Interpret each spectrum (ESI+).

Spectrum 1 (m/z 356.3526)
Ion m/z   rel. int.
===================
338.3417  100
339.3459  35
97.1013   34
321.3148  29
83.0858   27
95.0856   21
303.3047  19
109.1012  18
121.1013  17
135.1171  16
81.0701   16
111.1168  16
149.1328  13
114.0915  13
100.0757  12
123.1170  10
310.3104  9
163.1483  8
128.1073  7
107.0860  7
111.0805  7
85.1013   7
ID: C22H46NO2+; most likely C22H45NO2 as [M+H]+. No structure assigned. Class: Fatty Acyls. (p = 0.89). Eluted at 158 s.
Peak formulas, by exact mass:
- 81.0701: C6H9+
- 83.0858: C6H11+
- 85.1013: C6H13+
- 95.0856: C7H11+
- 97.1013: C7H13+
- 100.0757: C5H10NO+
- 107.0860: C8H11+
- 109.1012: C8H13+
- 111.0805: C7H11O+
- 111.1168: C8H15+
- 114.0915: C6H12NO+
- 121.1013: C9H13+
- 123.1170: C9H15+
- 128.1073: C7H14NO+
- 135.1171: C10H15+
- 149.1328: C11H17+
- 163.1483: C12H19+
- 303.3047: C22H39+
- 310.3104: C20H40NO+
- 321.3148: C22H41O+
- 338.3417: C22H44NO+

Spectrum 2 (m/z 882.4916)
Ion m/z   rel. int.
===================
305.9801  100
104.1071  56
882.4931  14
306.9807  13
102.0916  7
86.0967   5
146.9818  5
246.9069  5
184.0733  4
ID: Low-mass fragments fit 104.1071 C5H14NO+, 86.0967 C5H12N+. Eluted at 159 s.

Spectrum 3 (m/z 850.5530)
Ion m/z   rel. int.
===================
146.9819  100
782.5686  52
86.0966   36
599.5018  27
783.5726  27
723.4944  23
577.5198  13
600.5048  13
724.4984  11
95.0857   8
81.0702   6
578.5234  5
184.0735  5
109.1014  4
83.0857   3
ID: Low-mass fragments fit 95.0857 C7H11+, 86.0966 C5H12N+, 81.0702 C6H9+. Eluted at 166 s.

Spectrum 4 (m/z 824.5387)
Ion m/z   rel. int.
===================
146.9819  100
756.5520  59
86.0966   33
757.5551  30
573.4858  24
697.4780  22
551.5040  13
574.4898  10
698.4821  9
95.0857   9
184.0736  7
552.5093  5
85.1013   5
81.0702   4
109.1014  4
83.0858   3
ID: Low-mass fragments fit 95.0857 C7H11+, 86.0966 C5H12N+. Eluted at 166 s.

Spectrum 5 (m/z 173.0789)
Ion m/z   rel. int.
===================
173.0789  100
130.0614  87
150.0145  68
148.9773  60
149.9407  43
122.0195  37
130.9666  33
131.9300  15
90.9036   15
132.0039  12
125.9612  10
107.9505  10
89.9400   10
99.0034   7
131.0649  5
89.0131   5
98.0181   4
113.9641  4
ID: Tentative composition C6H14NaO4+. The call may need more than this one scan. Some main peaks are unassigned, so the spectrum may be mixed. Eluted at 187 s.

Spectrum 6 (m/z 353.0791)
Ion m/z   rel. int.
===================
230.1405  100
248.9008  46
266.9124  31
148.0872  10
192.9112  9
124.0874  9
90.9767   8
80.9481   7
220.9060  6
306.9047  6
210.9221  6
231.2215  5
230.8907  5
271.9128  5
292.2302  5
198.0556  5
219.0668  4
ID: Ion formula C18H18KO5+; adduct and structure open. This ion alone may not settle the call. Some main peaks are unassigned, so the spectrum may be mixed. Eluted at 187 s.

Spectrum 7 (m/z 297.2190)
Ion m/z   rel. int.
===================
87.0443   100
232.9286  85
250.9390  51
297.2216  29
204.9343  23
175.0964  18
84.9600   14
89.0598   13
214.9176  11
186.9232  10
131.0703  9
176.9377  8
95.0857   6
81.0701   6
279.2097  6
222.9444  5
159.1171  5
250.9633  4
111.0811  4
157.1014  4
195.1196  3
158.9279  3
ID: Low-mass fragments fit 159.1171 C12H15+, 95.0857 C7H11+, 89.0598 C4H9O2+, 87.0443 C4H7O2+, 81.0701 C6H9+. Eluted at 230 s.

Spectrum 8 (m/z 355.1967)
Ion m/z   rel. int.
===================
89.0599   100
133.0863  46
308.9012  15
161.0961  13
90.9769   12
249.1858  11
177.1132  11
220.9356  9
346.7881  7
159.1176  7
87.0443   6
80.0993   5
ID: Candidate ion formulas, none certain: C15H31O9+, score 0.53. If right, neutral C15H30O9, [M+H]+. If C15H31O9+: main product ions: 177.1132 C8H17O4+, 161.0961 C11H13O+, 159.1176 C12H15+, 133.0863 C6H13O3+, 89.0599 C4H9O2+, 87.0443 C4H7O2+. Eluted at 231 s.

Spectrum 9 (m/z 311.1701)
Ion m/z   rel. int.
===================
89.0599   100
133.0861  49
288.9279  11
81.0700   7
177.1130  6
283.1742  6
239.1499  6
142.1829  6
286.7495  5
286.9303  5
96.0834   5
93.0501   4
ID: [M+H]+ of C13H26O8; a weak lead is O=COCCOCCOCCOCCOCCOCCO or something close to it. (p = 0.51). Eluted at 240 s.
Peak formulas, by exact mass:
- 81.0700: C6H9+
- 89.0599: C4H9O2+
- 133.0861: C6H13O3+
- 177.1130: C8H17O4+
- 239.1499: C10H23O6+
- 283.1742: C12H27O7+
Chance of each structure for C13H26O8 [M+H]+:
- O=COCCOCCOCCOCCOCCOCCO: 0.40
- none of these: 0.60

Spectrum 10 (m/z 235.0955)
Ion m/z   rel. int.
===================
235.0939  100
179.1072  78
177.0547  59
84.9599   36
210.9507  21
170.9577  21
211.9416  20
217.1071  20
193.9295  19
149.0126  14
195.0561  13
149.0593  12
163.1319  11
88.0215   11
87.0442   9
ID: Tentative composition C11H16NaO4+. Eluted at 249 s.

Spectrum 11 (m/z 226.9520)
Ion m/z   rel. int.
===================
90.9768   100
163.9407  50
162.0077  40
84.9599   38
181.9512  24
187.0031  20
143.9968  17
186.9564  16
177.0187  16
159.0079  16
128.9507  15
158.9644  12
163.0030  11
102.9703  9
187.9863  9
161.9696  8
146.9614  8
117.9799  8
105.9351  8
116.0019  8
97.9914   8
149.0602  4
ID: Likely salt cluster ion: C3HO4F3Na3+. (p = 0.94). Eluted at 269 s.

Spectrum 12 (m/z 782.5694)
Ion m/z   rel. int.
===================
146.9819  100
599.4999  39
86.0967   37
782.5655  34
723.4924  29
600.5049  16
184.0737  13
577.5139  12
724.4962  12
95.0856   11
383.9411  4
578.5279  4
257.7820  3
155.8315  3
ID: Likely the lipid PC 34:1 (C42H82NO8P, [M+Na]+). (p = 0.77). Eluted at 306 s.
Peak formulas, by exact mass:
- 86.0967: C5H12N+
- 95.0856: C7H11+
- 146.9819: C2H5NaO4P+
- 599.4999: C37H68NaO4+
- 723.4924: C39H73NaO8P+
- 782.5655: C42H82NNaO8P+ precursor

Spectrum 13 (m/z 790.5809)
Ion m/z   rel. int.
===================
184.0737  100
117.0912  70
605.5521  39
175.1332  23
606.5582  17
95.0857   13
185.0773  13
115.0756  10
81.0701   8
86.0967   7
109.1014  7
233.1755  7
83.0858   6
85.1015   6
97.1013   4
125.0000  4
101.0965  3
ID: Low-mass fragments fit 109.1014 C8H13+, 95.0857 C7H11+, 86.0967 C5H12N+, 85.1015 C6H13+, 83.0858 C6H11+, 81.0701 C6H9+. Eluted at 309 s.

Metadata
Instrument: Q Exactive
Run type: blank
Method: C18 UHPLC, Q Exactive, positive mode
Project: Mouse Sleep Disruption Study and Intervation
Keywords: Sleep Disruption
